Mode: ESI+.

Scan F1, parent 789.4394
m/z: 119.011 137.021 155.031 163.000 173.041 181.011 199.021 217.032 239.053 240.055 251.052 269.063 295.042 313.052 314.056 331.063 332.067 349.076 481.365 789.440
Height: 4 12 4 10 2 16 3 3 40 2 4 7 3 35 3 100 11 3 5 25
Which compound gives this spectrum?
Assigned ions: 331.063 C11H16NaO10+, 313.052 C11H14NaO9+, 239.053 C9H12NaO6+, 181.011 C6H6NaO5+. C41H66NaO13+; most likely C41H66O13 as [M+Na]+. No structure assigned. Retention 269 s.

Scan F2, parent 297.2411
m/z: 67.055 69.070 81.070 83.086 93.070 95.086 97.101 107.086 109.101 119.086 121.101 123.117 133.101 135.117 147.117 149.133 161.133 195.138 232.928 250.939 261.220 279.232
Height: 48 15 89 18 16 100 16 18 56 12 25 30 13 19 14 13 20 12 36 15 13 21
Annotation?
Main product ions: 95.086 C7H11+, 81.070 C6H9+. A weak lead: FA 18:1;O2, C18H34O4, [M+H-H2O]+. Retention 252 s.

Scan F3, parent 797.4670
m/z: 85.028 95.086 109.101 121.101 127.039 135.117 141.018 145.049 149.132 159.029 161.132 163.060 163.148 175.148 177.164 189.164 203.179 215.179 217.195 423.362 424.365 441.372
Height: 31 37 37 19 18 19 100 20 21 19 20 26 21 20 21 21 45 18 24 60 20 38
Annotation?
Peaks explained: 441.372 C30H49O2+, 423.362 C30H47O+, 203.179 C15H23+, 141.018 C6H5O4+. Tentatively Soyasaponin III, CC1(C)CC(O)C2(C)CCC3(C)C(=CCC4C5(C)CCC(OC6OC(C(=O)O)C(O)C(O)C6OC6OC(CO)C(O)C(O)C6O)C(C)(CO)C5CCC43C)C2C1 or a related isomer (C42H68O14, [M+H]+). Retention 269 s.
Structure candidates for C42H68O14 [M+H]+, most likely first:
Soyasaponin III, CC1(C)CC(O)C2(C)CCC3(C)C(=CCC4C5(C)CCC(OC6OC(C(=O)O)C(O)C(O)C6OC6OC(CO)C(O)C(O)C6O)C(C)(CO)C5CCC43C)C2C1 0.29
none of these 0.71

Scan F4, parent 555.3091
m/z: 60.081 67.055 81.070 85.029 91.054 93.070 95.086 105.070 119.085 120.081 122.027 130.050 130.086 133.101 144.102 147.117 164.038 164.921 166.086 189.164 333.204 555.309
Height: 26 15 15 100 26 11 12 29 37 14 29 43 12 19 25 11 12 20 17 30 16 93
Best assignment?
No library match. Ranked ion formulas (unconfirmed): C28H47N2O7S+ 0.10. Small ions: 130.050 C5H8NO3+, 119.085 C9H11+, 105.070 C8H9+, 85.029 C4H5O2+, 60.081 C3H10N+. Retention 250 s.

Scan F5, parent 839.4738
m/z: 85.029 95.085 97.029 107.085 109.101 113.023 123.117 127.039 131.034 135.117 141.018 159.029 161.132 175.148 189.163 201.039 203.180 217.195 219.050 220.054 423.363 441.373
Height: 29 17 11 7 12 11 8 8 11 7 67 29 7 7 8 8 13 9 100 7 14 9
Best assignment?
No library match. Formula: undetermined. Small ions: 113.023 C5H5O3+, 109.101 C8H13+, 97.029 C5H5O2+, 95.085 C7H11+, 85.029 C4H5O2+. Retention 274 s.

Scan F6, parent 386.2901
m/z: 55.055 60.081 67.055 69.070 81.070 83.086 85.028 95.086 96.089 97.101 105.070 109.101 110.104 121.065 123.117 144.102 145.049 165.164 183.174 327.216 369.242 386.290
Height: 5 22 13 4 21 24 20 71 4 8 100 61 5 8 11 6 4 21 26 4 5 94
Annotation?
Fragments: 183.174 C12H23O+, 109.101 C8H13+, 105.070 C8H9+, 95.086 C7H11+. A weak lead: CAR 14:1;O, C21H39NO5, [M+H]+. Retention 265 s.

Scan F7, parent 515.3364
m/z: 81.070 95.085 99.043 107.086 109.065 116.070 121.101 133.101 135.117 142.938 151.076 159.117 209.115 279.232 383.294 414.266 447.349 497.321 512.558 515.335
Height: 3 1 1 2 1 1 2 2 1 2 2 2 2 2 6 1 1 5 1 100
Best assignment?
Fragment formulas: 383.294 C26H39O2+, 81.070 C6H9+. Best ion formula, uncertain: C31H47O6+. Retention 252 s.
Structure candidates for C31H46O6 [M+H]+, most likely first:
C=C1CC(C)CC2CC=CC(CC=CC(=O)OC(C(O)C=CC3CCCC(C)C3)CC3OC3C(O)C1)O2 0.13
C=C1CCCC2CC=CC(CCCC(=O)OC(CC(C=CC3CC(C)=CCO3)OC)CC=CC(O)C1)O2 0.06
none of these 0.81

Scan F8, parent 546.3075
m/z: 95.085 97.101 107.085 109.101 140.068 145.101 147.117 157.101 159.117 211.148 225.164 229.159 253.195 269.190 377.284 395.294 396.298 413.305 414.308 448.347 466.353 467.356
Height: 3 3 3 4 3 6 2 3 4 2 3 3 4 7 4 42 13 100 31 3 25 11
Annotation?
Best ion formula, uncertain: C27H48NO8S+. A better scan would help confirm this. Retention 260 s.

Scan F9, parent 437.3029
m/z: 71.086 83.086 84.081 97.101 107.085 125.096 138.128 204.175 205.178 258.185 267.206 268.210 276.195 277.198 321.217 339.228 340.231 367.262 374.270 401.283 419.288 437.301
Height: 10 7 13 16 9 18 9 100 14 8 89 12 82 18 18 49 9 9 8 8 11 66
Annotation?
Assigned ions: 339.228 C18H31N2O4+, 321.217 C18H29N2O3+, 276.195 C17H26NO2+, 267.206 C15H27N2O2+, 204.175 C14H22N+, 125.096 C8H13O+. Best ion formula, uncertain: C24H41N2O5+. Retention 256 s.

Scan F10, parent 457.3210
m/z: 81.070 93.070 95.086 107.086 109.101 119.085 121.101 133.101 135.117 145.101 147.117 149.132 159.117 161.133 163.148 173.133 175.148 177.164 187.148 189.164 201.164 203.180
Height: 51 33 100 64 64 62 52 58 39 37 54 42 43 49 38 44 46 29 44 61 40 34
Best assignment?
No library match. Ranked ion formulas (unconfirmed): C31H41N2O+ 0.68. If right, neutral C31H40N2O, [M+H]+. Under C31H41N2O+: fragment formulas: 119.085 C9H11+, 109.101 C8H13+, 107.086 C8H11+, 95.086 C7H11+. Retention 262 s.

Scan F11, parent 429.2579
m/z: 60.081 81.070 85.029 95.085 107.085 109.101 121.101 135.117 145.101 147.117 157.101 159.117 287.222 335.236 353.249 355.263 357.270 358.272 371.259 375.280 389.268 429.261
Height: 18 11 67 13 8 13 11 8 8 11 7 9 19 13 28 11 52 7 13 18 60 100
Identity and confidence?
Fragment formulas: 353.249 C24H33O2+, 85.029 C4H5O2+. Tentatively CC(CCC(=O)O)C1CCC2C3C(=O)C(O)C4CC(O)CCC4(C)C3CCC12C or a related isomer (C24H38O5, [M+Na]+). Class: Steroids and steroid derivatives. Retention 259 s.

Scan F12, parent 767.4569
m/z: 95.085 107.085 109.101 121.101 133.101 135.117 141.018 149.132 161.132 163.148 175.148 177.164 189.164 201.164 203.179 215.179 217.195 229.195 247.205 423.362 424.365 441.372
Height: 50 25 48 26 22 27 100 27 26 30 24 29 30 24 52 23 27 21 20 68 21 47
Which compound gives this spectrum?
Fragments: 423.362 C30H47O+, 203.179 C15H23+, 141.018 C6H5O4+, 95.085 C7H11+. [M+H]+ of C41H66O13; probably Soyasaponin IV, CC1(C)CC(O)C2(C)CCC3(C)C(=CCC4C5(C)CCC(OC6OC(C(=O)O)C(O)C(O)C6OC6OCC(O)C(O)C6O)C(C)(CO)C5CCC43C)C2C1 or a near isomer. Class: Prenol lipids. Retention 269 s.
Structure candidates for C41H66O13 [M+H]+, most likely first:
Soyasaponin IV, CC1(C)CC(O)C2(C)CCC3(C)C(=CCC4C5(C)CCC(OC6OC(C(=O)O)C(O)C(O)C6OC6OCC(O)C(O)C6O)C(C)(CO)C5CCC43C)C2C1 0.18
none of these 0.82

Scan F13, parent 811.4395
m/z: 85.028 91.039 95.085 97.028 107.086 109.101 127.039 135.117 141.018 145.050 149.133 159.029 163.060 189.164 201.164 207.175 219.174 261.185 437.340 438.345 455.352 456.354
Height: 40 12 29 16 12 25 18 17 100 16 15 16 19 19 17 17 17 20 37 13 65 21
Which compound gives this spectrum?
Fragments: 455.352 C30H47O3+, 141.018 C6H5O4+, 85.028 C4H5O2+. [M+H]+ of C42H66O15; probably Spinasaponin B, CC1(C)CCC2(C(=O)O)CCC3(C)C(=CCC4C5(C)CCC(OC6OC(C(=O)O)C(O)C(OC7OC(CO)C(O)C(O)C7O)C6O)C(C)(CO)C5CCC43C)C2C1 or a near isomer. Class: Prenol lipids. Retention 258 s.

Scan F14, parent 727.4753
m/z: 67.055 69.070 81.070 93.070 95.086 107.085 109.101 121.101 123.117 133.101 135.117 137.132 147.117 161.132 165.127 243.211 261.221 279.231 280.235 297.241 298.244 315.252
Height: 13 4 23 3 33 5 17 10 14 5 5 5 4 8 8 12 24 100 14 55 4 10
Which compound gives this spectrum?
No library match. Ranked ion formulas (unconfirmed): C43H67O9+ 0.28; C41H68NaO9+ 0.10. Small ions: 123.117 C9H15+, 109.101 C8H13+, 95.086 C7H11+, 81.070 C6H9+, 67.055 C5H7+. Retention 259 s.

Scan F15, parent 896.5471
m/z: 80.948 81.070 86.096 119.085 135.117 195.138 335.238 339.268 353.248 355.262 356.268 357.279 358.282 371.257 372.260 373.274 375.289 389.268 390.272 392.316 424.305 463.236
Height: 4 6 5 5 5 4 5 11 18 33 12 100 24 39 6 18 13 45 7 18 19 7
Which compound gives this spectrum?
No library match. Formula: undetermined. Small ions: 135.117 C10H15+, 81.070 C6H9+. Retention 256 s.

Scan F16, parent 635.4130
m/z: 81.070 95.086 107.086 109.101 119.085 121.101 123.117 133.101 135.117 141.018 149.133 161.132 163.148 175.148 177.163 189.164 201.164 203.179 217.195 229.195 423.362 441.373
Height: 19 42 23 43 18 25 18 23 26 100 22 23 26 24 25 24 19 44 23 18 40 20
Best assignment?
Fragment formulas: 423.362 C30H47O+, 203.179 C15H23+, 163.148 C12H19+, 141.018 C6H5O4+, 109.101 C8H13+, 95.086 C7H11+. C36H59O9+; most likely C36H58O9 as [M+H]+. No structure assigned. Retention 267 s.
Structure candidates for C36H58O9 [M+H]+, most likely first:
soyasapogenol B 3-O-beta-glucuronide, CC1(C)CC(O)C2(C)CCC3(C)C(=CCC4C5(C)CCC(OC6OC(C(=O)O)C(O)C(O)C6O)C(C)(CO)C5CCC43C)C2C1 0.17
none of these 0.83

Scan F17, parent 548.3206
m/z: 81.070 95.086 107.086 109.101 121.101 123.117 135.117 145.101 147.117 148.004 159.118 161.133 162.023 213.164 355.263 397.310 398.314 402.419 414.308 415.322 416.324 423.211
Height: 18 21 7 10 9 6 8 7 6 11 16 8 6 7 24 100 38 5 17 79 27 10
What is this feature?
Fragment formulas: 415.322 C24H47O3S+, 355.263 C24H35O2+, 159.118 C12H15+, 109.101 C8H13+, 95.086 C7H11+, 81.070 C6H9+. C27H50NO8S+; most likely C27H46O8S as [M+NH4]+. No structure assigned. Retention 275 s.

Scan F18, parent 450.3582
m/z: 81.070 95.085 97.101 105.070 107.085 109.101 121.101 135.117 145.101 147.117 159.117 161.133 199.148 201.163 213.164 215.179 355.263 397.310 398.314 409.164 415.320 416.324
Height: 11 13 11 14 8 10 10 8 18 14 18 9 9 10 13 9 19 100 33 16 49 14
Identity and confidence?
Fragments: 415.320 C27H43O3+, 397.310 C27H41O2+, 355.263 C24H35O2+, 159.117 C12H15+, 145.101 C11H13+, 105.070 C8H9+. C27H48NO4+; most likely C27H44O4 as [M+NH4]+. No structure assigned. Class: Steroids and steroid derivatives. Retention 264 s.
Structure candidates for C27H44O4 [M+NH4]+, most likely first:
3beta,7alpha-Dihydroxy-5-cholestenoate, CC(CCCC(C)C1CCC2C3C(O)C=C4CC(O)CCC4(C)C3CCC12C)C(=O)O 0.17
CC(CCCC(C)C1CCC2C3=CCC4CC(O)CCC4(C)C3CC(O)C21C)C(=O)O (in silico) 0.03
none of these 0.80

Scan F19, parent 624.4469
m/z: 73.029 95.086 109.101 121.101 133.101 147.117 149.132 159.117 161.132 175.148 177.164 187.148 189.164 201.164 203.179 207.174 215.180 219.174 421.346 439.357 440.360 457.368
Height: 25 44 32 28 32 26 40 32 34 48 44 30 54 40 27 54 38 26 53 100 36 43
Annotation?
Assigned ions: 207.174 C14H23O+, 189.164 C14H21+, 175.148 C13H19+. C35H62NO8+; most likely C35H58O8 as [M+NH4]+. No structure assigned. Class: Prenol lipids. Retention 268 s.
Structure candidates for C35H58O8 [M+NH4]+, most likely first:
CC1(C)CC2C3=CCC4C5(C)CCC(O)C(C)(CO)C5CCC4(C)C3(C)CCC2(C)C(OC2OCC(O)C(O)C2O)C1O 0.13
CC1(C)CC2C3=CCC4C5(C)CCC(O)C(C)(CO)C5CCC4(C)C3(C)CCC2(C)C(O)C1OC1OCC(O)C(O)C1O 0.05
none of these 0.82

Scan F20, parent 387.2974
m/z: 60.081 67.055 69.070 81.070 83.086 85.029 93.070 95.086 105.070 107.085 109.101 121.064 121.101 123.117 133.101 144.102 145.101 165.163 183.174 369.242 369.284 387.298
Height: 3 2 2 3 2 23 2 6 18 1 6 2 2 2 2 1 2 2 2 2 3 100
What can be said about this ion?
A weak lead: FA 18:3;O amide of putrescine, C22H40N2O2, [M+Na]+. This ion alone may not settle the call. Retention 262 s.

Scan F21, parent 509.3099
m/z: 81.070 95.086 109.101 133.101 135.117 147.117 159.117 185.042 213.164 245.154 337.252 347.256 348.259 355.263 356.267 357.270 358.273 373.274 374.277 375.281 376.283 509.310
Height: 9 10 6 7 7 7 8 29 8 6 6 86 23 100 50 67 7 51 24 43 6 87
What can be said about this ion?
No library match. Formula: undetermined. Losses from the precursor: C6H10O5 to 347.256. Small ions: 159.117 C12H15+, 135.117 C10H15+, 133.101 C10H13+, 95.086 C7H11+, 81.070 C6H9+. Retention 251 s.

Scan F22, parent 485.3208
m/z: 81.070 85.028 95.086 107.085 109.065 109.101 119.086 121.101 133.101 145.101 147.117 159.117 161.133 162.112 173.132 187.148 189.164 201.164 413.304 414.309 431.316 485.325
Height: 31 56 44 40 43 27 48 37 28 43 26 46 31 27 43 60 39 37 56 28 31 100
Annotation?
Best ion formula, uncertain: C28H46NaO5+. A better scan would help confirm this. Retention 275 s.

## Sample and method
Species: Mus musculus
Instrument: Q Exactive
Method: C18 UHPLC, Q Exactive, positive mode
Strain: C57BL/6N
Material: feces
Title: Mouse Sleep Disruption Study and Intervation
